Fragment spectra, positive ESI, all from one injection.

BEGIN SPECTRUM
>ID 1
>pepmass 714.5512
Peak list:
- 250.2531 (11) <C17H32N+>
- 262.2528 (100) <C18H32N+>
- 263.2564 (20)
- 272.2585 (6) <C16H34NO2+>
- 280.2632 (13) <C18H34NO+>
- 516.4779 (24) <C34H62NO2+>
- 517.4807 (10)
- 534.4882 (19) <C34H64NO3+>
- 535.4916 (7)
- 696.5406 (8) <C40H74NO8+>
END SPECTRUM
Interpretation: Tentatively the lipid HexCer 34:2;O3 (C40H75NO9, [M+H]+). Retention time: 9.9 min.

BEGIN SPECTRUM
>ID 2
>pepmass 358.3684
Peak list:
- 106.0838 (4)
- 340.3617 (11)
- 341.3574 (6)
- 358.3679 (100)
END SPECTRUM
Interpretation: Composition C22H48NO2+; not identified further. Retention time: 7.7 min.

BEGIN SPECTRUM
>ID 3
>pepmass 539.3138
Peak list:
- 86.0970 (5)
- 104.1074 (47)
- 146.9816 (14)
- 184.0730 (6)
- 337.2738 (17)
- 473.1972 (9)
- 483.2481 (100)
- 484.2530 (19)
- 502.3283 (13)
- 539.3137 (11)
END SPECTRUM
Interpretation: Low-mass fragments fit 104.1074 C5H14NO+, 86.0970 C5H12N+. Commonly read as 104.1074 (choline), though other structures fit. Retention time: 6.8 min.

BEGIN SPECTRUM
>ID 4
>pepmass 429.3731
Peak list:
- 137.0959 (7) <C9H13O+>
- 149.0957 (14) <C10H13O+>
- 163.1116 (19) <C11H15O+>
- 165.0909 (100) <C10H13O2+>
- 166.0938 (12)
- 177.0912 (24) <C11H13O2+>
- 191.1063 (21) <C12H15O2+>
- 205.1218 (20) <C13H17O2+>
- 219.1403 (11)
- 429.3728 (20) <C29H49O2+ precursor>
END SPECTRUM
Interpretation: Likely formula C29H48O2 ([M+H]+, ion C29H49O2+). Likely class: Prenol lipids. Retention time: 10.7 min.
Candidates for C29H48O2 [M+H]+, with the chance of each: 30% C=C(C)CCCC(C)CCCC(C)CCCC1(C)CCc2c(C)c(O)c(C)c(C)c2O1; 3% C=C(C)C(CCC(C)CCCC(C)C)CCC1(C)CCc2c(C)c(O)c(C)c(C)c2O1; 67% other

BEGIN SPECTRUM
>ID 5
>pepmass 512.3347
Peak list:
- 104.1073 (31) <C5H14NO+>
- 125.0032 (7)
- 184.0730 (100) <C5H15NO4P+>
- 185.0777 (10)
- 258.1155 (5)
- 494.3283 (7)
- 512.3314 (30) <C24H51NO8P+ precursor>
END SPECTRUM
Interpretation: Tentatively the lipid LPC 16:0;O (C24H50NO8P, [M+H]+). Retention time: 5.9 min.

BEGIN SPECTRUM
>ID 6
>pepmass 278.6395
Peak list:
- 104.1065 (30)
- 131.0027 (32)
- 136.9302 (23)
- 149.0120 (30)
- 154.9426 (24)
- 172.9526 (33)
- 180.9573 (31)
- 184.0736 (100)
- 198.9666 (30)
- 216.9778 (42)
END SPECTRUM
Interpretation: Not annotated. Retention time: 6.5 min.

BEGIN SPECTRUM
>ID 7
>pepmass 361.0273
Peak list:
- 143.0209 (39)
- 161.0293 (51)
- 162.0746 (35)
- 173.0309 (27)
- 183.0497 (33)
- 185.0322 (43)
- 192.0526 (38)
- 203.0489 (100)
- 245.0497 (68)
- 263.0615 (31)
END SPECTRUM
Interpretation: Likely inorganic or metal-containing ion. A better scan would help confirm this. Retention time: 0.2 min.

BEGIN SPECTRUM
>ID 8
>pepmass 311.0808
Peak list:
- 92.0500 (16) <C6H6N+ (*c1ccc(N)cc1)>
- 108.0445 (32) <C6H6NO+>
- 154.0612 (11) <C6H8N3O2+ (*Nc1cc(OC)nc(OC)n1)>
- 155.0687 (7)
- 156.0114 (39) <C6H6NO2S+ (*S(=O)(=O)c1ccc(N)cc1)>
- 156.0767 (100) <C6H10N3O2+ (*Nc1cc(OC)nc(OC)n1)>
- 173.0585 (9)
- 218.0226 (7) <C6H8N3O4S+ (*S(=O)(=O)Nc1cc(OC)nc(OC)n1)>
- 245.1030 (13) <C12H13N4O2+>
- 311.0814 (18) <C12H15N4O4S+ precursor>
END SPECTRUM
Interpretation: [M+H]+ of C12H14N4O4S, probably Sulfadimethoxine, COc1cc(NS(=O)(=O)c2ccc(N)cc2)nc(OC)n1. Likely class: Benzene and substituted derivatives. Retention time: 4.4 min.
Candidates for C12H14N4O4S [M+H]+, with the chance of each: 79% Sulfadimethoxine, COc1cc(NS(=O)(=O)c2ccc(N)cc2)nc(OC)n1; 9% sulphamoprine, COc1cc(OC)nc(NS(=O)(=O)c2ccc(N)cc2)n1; 5% Sulfadoxine, COc1ncnc(NS(=O)(=O)c2ccc(N)cc2)c1OC; 7% other

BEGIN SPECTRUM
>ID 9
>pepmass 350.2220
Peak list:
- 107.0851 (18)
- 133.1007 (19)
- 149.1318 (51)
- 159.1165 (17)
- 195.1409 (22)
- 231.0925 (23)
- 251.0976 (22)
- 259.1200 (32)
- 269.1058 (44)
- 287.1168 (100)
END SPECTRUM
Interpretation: Low-mass fragments fit 159.1165 C12H15+, 149.1318 C11H17+, 133.1007 C10H13+, 107.0851 C8H11+. Retention time: 5.2 min.

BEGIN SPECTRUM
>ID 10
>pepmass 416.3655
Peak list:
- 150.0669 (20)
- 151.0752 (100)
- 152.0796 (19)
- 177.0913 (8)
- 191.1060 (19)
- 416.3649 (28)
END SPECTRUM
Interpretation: Tentative formulas, best first: C24H51NO2P+ (73% of fragment height). Retention time: 10.9 min.

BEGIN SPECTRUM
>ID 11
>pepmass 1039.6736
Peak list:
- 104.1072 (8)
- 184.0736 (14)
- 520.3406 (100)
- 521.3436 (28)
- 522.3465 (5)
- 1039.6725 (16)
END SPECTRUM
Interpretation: Tentative composition C52H101N2O14P2+. Much of the strong signal is not assigned to this ion. Retention time: 6.8 min.

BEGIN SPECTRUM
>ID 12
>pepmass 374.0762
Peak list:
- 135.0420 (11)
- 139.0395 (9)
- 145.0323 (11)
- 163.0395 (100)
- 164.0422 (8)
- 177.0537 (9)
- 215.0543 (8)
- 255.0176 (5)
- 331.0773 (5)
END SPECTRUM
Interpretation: Low-mass fragments fit 139.0395 C7H7O3+. Retention time: 3.1 min.

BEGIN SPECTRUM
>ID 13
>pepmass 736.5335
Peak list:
- 482.3095 (1)
- 554.5058 (1)
- 574.4792 (1) <C34H65NNaO4+>
- 736.5337 (100) <C40H75NNaO9+ precursor>
END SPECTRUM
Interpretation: Composition C40H75NNaO9+; not identified further. Likely class: Sphingolipids. Retention time: 10.0 min.

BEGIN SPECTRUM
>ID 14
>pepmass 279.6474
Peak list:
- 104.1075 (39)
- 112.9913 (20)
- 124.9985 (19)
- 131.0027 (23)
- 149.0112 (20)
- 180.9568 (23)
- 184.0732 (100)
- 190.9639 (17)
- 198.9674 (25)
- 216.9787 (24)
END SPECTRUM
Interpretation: No confident match or formula. Retention time: 6.8 min.

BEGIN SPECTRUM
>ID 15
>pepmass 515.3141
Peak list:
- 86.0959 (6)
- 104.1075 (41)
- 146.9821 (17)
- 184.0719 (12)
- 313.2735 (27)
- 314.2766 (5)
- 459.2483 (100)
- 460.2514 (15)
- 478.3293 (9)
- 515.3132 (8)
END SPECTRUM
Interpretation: Low-mass fragments fit 104.1075 C5H14NO+, 86.0959 C5H12N+. Commonly read as 104.1075 (choline), though other structures fit. Retention time: 7.0 min.

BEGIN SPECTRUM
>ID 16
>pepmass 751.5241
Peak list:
- 148.9975 (100) <C2H7NaO4P+>
- 167.0074 (16) <C2H9NaO5P+>
- 467.2586 (11)
- 603.5338 (25)
- 604.5384 (16)
- 625.5153 (62)
- 626.5124 (16)
- 749.5146 (21)
- 750.0170 (11)
- 751.5245 (81) <C41H77NaO8P+ precursor>
END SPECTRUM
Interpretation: Likely formula C41H77O8P ([M+Na]+, ion C41H77NaO8P+). Likely class: Glycerophospholipids. Retention time: 11.0 min.
Candidates for C41H77O8P [M+Na]+, with the chance of each: 30% CCCCCCCCC=CCCCCCCCC(=O)OCC(COP(=O)(O)OCC)OC(=O)CCCCCCCC=CCCCCCCCC; 7% CCCCCCCCC=CCCCCCCCC(=O)OCC(COP(=O)(OC)OC)OC(=O)CCCCCCCC=CCCCCCCCC; 63% other

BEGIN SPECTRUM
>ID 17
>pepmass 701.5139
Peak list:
- 109.1006 (9) <C8H13+>
- 183.0407 (10) <C5H12O5P+>
- 313.2737 (10) <C19H37O3+>
- 573.4843 (15)
- 575.5031 (100) <C37H67O4+>
- 576.5084 (46)
- 577.5150 (24)
- 601.5204 (9) <C39H69O4+>
- 603.5320 (9) <C39H71O4+>
- 698.9522 (11)
END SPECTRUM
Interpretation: Tentatively 1-palmitoyl-2-linoleoyl-glycero-3-phosphoethanol, CCCCCC=CCC=CCCCCCCCC(=O)OC(COC(=O)CCCCCCCCCCCCCCC)COP(=O)(O)OCC or a related isomer (C39H73O8P, [M+H]+). Likely class: Glycerophospholipids. Retention time: 10.4 min.
Candidates for C39H73O8P [M+H]+, with the chance of each: 54% 1-palmitoyl-2-linoleoyl-glycero-3-phosphoethanol, CCCCCC=CCC=CCCCCCCCC(=O)OC(COC(=O)CCCCCCCCCCCCCCC)COP(=O)(O)OCC; 13% CCCCCC=CCC=CCCCCCCCC(=O)OCC(COP(=O)(O)OCC)OC(=O)CCCCCCCCCCCCCCC; 3% CCCCCC=CCC=CCCCCCCCC(=O)OC(COC(=O)C(C)CCCCCCCCCCCCC)COP(=O)(O)OCC; 30% other

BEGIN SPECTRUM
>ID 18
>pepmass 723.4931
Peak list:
- 148.9967 (100)
- 549.4882 (18) <C35H65O4+>
- 575.5044 (29) <C37H67O4+>
- 577.5180 (16) <C37H69O4+>
- 597.4866 (55)
- 598.4903 (23)
- 599.5058 (44) <C39H67O4+>
- 600.5032 (25)
- 601.5186 (37) <C39H69O4+>
- 723.4943 (83) <C41H72O8P+ precursor>
END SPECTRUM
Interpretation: Likely formula C41H71O8P ([M+H]+, ion C41H72O8P+). A better scan would help confirm this. Retention time: 10.4 min.
Candidates for C41H71O8P [M+H]+, with the chance of each: 30% CCC=CCC=CCC=CCCCCCCCC(=O)OC(COC(=O)CCCCCCCC=CCC=CCCCCC)COP(=O)(O)OCC; 70% other

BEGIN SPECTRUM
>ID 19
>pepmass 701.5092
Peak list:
- 123.1171 (10) <C9H15+>
- 137.1389 (6)
- 183.0432 (9) <C12H7O2+>
- 201.0496 (6)
- 313.2812 (7)
- 337.2824 (6)
- 575.5046 (100) <C37H67O4+>
- 576.5078 (40)
- 577.5223 (9)
- 603.5344 (10) <C39H71O4+>
END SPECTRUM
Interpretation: Tentatively 1-palmitoyl-2-linoleoyl-glycero-3-phosphoethanol, CCCCCC=CCC=CCCCCCCCC(=O)OC(COC(=O)CCCCCCCCCCCCCCC)COP(=O)(O)OCC or a related isomer (C39H73O8P, [M+H]+). Likely class: Glycerophospholipids. Retention time: 8.8 min.
Candidates for C39H73O8P [M+H]+, with the chance of each: 51% 1-palmitoyl-2-linoleoyl-glycero-3-phosphoethanol, CCCCCC=CCC=CCCCCCCCC(=O)OC(COC(=O)CCCCCCCCCCCCCCC)COP(=O)(O)OCC; 13% CCCCCC=CCC=CCCCCCCCC(=O)OCC(COP(=O)(O)OCC)OC(=O)CCCCCCCCCCCCCCC; 3% CCCCCC=CCC=CCCCCCCCC(=O)OC(COC(=O)C(C)CCCCCCCCCCCCC)COP(=O)(O)OCC; 33% other

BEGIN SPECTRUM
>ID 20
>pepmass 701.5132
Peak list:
- 183.0425 (9) <C5H12O5P+>
- 239.2369 (6) <C16H31O+>
- 263.2349 (6)
- 313.2708 (11)
- 337.2699 (7)
- 575.5042 (100) <C37H67O4+>
- 576.5060 (40)
- 577.5127 (8)
- 601.5156 (6) <C39H69O4+>
- 603.5361 (6) <C39H71O4+>
END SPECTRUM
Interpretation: Tentatively 1-palmitoyl-2-linoleoyl-glycero-3-phosphoethanol, CCCCCC=CCC=CCCCCCCCC(=O)OC(COC(=O)CCCCCCCCCCCCCCC)COP(=O)(O)OCC or a related isomer (C39H73O8P, [M+H]+). Likely class: Glycerophospholipids. Retention time: 9.8 min.
Candidates for C39H73O8P [M+H]+, with the chance of each: 52% 1-palmitoyl-2-linoleoyl-glycero-3-phosphoethanol, CCCCCC=CCC=CCCCCCCCC(=O)OC(COC(=O)CCCCCCCCCCCCCCC)COP(=O)(O)OCC; 14% CCCCCC=CCC=CCCCCCCCC(=O)OCC(COP(=O)(O)OCC)OC(=O)CCCCCCCCCCCCCCC; 4% CCCCCC=CCC=CCCCCCCCCCC(=O)OC(COC(=O)CCCCCCCCCCCCC)COP(=O)(O)OCC; 3% CCCCCCCC=CCCCCCCCC(=O)OCC(COP(=O)(O)OCC)OC(=O)CCCCCCCC=CCCCCCCC; 27% other

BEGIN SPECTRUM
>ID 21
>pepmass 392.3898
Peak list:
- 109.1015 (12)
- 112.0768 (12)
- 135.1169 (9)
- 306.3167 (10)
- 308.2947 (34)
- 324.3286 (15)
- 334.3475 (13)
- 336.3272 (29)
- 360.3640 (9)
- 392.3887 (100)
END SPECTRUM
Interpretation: Neutral losses: CH4O to 360.3640, C4H8 to 336.3272. Low-mass fragments fit 135.1169 C10H15+, 109.1015 C8H13+. Retention time: 10.1 min.

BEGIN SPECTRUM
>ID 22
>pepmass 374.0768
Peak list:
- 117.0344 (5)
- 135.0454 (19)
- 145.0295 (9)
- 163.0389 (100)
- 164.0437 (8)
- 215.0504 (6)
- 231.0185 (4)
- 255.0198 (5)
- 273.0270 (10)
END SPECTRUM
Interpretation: Tentative formulas, best first: C15H15F3N3O3S+ (94% of fragment height). The first would be C15H14F3N3O3S as [M+H]+. If C15H15F3N3O3S+: fragments: 255.0198 C11H6F3N2S+, 231.0185 C9H6F3N2S+, 135.0454 C5H8FO3+. Retention time: 2.2 min.

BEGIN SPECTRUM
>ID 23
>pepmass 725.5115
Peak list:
- 148.9980 (100) <C2H7NaO4P+>
- 577.5161 (21)
- 597.4853 (35)
- 599.5069 (42)
- 601.5215 (41)
- 602.5272 (18)
- 603.5335 (97) <C37H72NaO4+>
- 604.5419 (28)
- 723.4915 (56)
- 725.5028 (34) <C39H75NaO8P+ precursor>
END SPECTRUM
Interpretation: Likely formula C39H75O8P ([M+Na]+, ion C39H75NaO8P+). Likely class: Glycerophospholipids. Retention time: 10.9 min.
Candidates for C39H75O8P [M+Na]+, with the chance of each: 30% 1-palmitoyl-2-oleoyl-glycero-3-phosphoethanol, CCCCCCCCC=CCCCCCCCC(=O)OC(COC(=O)CCCCCCCCCCCCCCC)COP(=O)(O)OCC; 11% CCCCCCCCC=CCCCCCCCC(=O)OCC(COP(=O)(O)OCC)OC(=O)CCCCCCCCCCCCCCC; 59% other

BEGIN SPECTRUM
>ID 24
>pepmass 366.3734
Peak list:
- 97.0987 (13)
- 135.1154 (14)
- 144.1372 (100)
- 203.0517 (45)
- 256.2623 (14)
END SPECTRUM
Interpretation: Tentative composition C24H48NO+. A better scan would help confirm this. Retention time: 10.3 min.

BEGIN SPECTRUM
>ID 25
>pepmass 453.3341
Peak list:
- 187.0357 (100) <C9H8NaO3+>
- 188.0402 (14)
- 205.0453 (4)
- 453.3336 (14) <C28H46NaO3+ precursor>
END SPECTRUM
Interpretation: Tentative composition C28H46NaO3+. Retention time: 10.7 min.
Candidates for C28H46O3 [M+Na]+, with the chance of each: 11% Cc1c(O)cc2c(c1C=O)OC(C)(CCCC(C)CCCC(C)CCCC(C)C)CC2; 10% Cc1cc(O)c(C=O)c2c1OC(C)(CCCC(C)CCCC(C)CCCC(C)C)CC2; 6% CC(=O)c1c(O)ccc2c1OC(C)(CCCC(C)CCCC(C)CCCC(C)C)CC2; 4% CC(=O)c1cc2c(cc1O)OC(C)(CCCC(C)CCCC(C)CCCC(C)C)CC2; 69% other

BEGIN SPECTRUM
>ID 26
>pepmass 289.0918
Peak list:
- 81.0347 (7)
- 97.0283 (29) <C5H5O2+>
- 99.0455 (15)
- 109.0289 (55) <C6H5O2+>
- 124.0399 (9)
- 127.0391 (100) <C6H7O3+>
- 128.0446 (8)
- 129.0211 (10)
- 130.0498 (34)
- 139.0012 (9)
END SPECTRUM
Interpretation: Composition C12H17O8+; not identified further. A better scan would help confirm this. Retention time: 0.4 min.

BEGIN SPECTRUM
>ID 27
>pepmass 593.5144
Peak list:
- 95.0852 (7) <C7H11+>
- 109.1008 (8) <C8H13+>
- 239.2379 (6) <C16H31O+>
- 263.2376 (15) <C18H31O+>
- 313.2742 (100) <C19H37O3+>
- 314.2774 (20)
- 337.2739 (75) <C21H37O3+>
- 338.2783 (17)
- 575.5038 (23) <C37H67O4+>
- 576.5046 (12)
END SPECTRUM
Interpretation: Tentative composition C37H69O5+. Retention time: 10.6 min.

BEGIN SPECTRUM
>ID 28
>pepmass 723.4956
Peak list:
- 148.9973 (100)
- 239.2381 (16) <C16H31O+>
- 549.4885 (54) <C35H65O4+>
- 575.5036 (28) <C37H67O4+>
- 597.4838 (73)
- 598.4939 (26) <C39H66O4+•>
- 599.5068 (49)
- 600.5027 (16)
- 601.5206 (39) <C39H69O4+>
- 723.4926 (94) <C41H72O8P+ precursor>
END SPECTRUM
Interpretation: Likely formula C41H71O8P ([M+H]+, ion C41H72O8P+). A better scan would help confirm this. Retention time: 9.9 min.
Candidates for C41H71O8P [M+H]+, with the chance of each: 30% CCC=CCC=CCC=CCCCCCCCC(=O)OC(COC(=O)CCCCCCCC=CCC=CCCCCC)COP(=O)(O)OCC; 70% other

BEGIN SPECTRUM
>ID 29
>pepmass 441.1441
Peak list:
- 108.0440 (47) <C6H6NO+>
- 124.0860 (52) <C6H10N3+ (*Nc1nc(C)cc(C)n1)>
- 145.0488 (14) <C6H9O4+>
- 156.0100 (31) <C4H4N4OS+•>
- 186.0315 (17) <C11H6O3+•>
- 204.0430 (86)
- 254.1019 (45) <C12H16NO5+ (*c1ccc(NC2OC(CO)C(O)C(O)C2O)cc1)>
- 279.0911 (14) <C12H15N4O2S+ (*Nc1ccc(S(=O)(=O)Nc2nc(C)cc(C)n2)cc1)>
- 318.0634 (16) <C12H16NO7S+ (*S(=O)(=O)c1ccc(NC2OC(CO)C(O)C(O)C2O)cc1)>
- 441.1425 (100) <C18H25N4O7S+ precursor>
END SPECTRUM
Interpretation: [M+H]+ of C18H24N4O7S, probably Cc1cc(C)nc(NS(=O)(=O)c2ccc(NC3OC(CO)C(O)C(O)C3O)cc2)n1. Likely class: Benzene and substituted derivatives. Retention time: 1.2 min.
Candidates for C18H24N4O7S [M+H]+, with the chance of each: 76% Cc1cc(C)nc(NS(=O)(=O)c2ccc(NC3OC(CO)C(O)C(O)C3O)cc2)n1; 24% other

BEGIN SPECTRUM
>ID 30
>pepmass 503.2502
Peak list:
- 133.1006 (12) <C10H13+>
- 137.0959 (13) <C9H13O+>
- 149.1333 (6) <C11H17+>
- 151.1113 (9) <C10H15O+>
- 165.1271 (15) <C11H17O+>
- 191.1432 (21) <C13H19O+>
- 209.1534 (100) <C13H21O2+>
- 210.1572 (15)
END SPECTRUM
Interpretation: Tentatively CC1=C(C=CC(C)OC2OC(COC3OCC(O)C(O)C3O)C(O)C(O)C2O)C(C)(C)CC(=O)C1 or a related isomer (C24H38O11, [M+H]+). Likely class: Fatty Acyls. Retention time: 3.9 min.
Candidates for C24H38O11 [M+H]+, with the chance of each: 25% CC1=C(C=CC(C)OC2OC(COC3OCC(O)C(O)C3O)C(O)C(O)C2O)C(C)(C)CC(=O)C1; 7% CC1=CC(=O)CC(C)(C)C1C=CC(C)OC1OC(COC2OC(CO)C(O)C2O)C(O)C(O)C1O; 5% CC1=C(C=CC(C)OC2OC(CO)C(O)C(O)C2OC2OCC(O)(CO)C2O)C(C)(C)CC(=O)C1; 3% 3-Oxo-alpha-ionol 9-[apiosyl-(1->6)-glucoside], CC1=CC(=O)CC(C)(C)C1C=CC(C)OC1OC(COC2OCC(O)(CO)C2O)C(O)C(O)C1O; 60% other

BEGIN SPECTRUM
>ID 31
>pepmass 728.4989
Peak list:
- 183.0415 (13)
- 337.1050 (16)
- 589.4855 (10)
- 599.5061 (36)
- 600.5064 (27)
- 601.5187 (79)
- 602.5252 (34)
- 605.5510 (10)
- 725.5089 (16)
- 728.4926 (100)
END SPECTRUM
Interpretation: Unknown. Retention time: 9.8 min.

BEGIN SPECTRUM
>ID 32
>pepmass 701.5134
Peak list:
- 148.9974 (11)
- 183.0428 (12)
- 239.2354 (14)
- 313.2751 (20) <C19H37O3+>
- 573.4891 (19) <C37H65O4+>
- 575.5033 (100) <C37H67O4+>
- 576.5056 (42)
- 577.5155 (63)
- 578.5189 (20)
- 698.9593 (11)
END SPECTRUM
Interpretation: Tentatively CCCCCC=CCC=CCCCCCCCC(=O)OCC(COP(=O)(O)OCC)OC(=O)CCCCCCCCCCCCCCC or a related isomer (C39H73O8P, [M+H]+). Likely class: Glycerophospholipids. Retention time: 10.9 min.
Candidates for C39H73O8P [M+H]+, with the chance of each: 30% 1-palmitoyl-2-linoleoyl-glycero-3-phosphoethanol, CCCCCC=CCC=CCCCCCCCC(=O)OC(COC(=O)CCCCCCCCCCCCCCC)COP(=O)(O)OCC; 14% CCCCCC=CCC=CCCCCCCCC(=O)OCC(COP(=O)(O)OCC)OC(=O)CCCCCCCCCCCCCCC; 56% other

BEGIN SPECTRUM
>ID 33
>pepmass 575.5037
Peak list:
- 95.0859 (25) <C7H11+>
- 97.1013 (8) <C7H13+>
- 109.1014 (10) <C8H13+>
- 121.1024 (11)
- 123.1181 (8)
- 137.1337 (11)
- 263.2380 (27) <C18H31O+>
- 313.2738 (10) <C19H37O3+>
- 324.2931 (11)
- 575.5012 (100) <C37H67O4+ precursor>
END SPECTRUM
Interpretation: Likely formula C37H68O5 ([M+H-H2O]+, ion C37H67O4+). Retention time: 10.6 min.

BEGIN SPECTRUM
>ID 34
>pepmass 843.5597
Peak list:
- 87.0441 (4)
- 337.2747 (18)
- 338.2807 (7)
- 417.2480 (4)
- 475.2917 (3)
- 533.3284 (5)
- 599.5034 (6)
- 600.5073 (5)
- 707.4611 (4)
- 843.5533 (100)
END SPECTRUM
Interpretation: Low-mass fragments fit 87.0441 C4H7O2+. Retention time: 10.8 min.

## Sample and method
Source given for the study: food metagenome
Acquired on: maXis
Preparation in this study: Standard ethanol extraction; C18 reversed-phase UHPLC; Bruker maXis Impact Q-TOF, positive polarity LC-MS/MS.
Run details: extract: ethanol; material: apple; method: C18 RP-UHPLC, positive mode, maXis Impact
Study: GFOP - Food - Plate12 fruit vegetable
Repository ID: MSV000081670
